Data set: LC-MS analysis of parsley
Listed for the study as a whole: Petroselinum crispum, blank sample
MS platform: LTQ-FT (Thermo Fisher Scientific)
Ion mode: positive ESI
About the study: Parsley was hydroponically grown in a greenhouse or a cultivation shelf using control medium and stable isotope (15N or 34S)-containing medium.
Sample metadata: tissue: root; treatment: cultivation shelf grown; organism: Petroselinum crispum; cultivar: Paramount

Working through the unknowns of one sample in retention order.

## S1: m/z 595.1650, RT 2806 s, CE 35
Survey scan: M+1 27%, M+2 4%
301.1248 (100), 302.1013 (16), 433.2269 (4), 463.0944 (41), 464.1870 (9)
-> Ion formula C27H31O15+; adduct and structure open. This scan alone may not settle the call.

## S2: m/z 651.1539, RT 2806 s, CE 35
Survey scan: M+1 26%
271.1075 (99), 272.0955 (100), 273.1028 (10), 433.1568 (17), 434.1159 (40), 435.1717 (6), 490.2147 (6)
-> Ion formula probably C29H31O17+. This scan alone may not settle the call. Much of the strong signal is not assigned to this ion.

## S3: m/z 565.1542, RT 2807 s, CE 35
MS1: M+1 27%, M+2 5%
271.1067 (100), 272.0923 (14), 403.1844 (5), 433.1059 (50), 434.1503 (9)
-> Ion formula probably C26H29O14+. This scan alone may not settle the call. Much of the strong signal is not assigned to this ion.
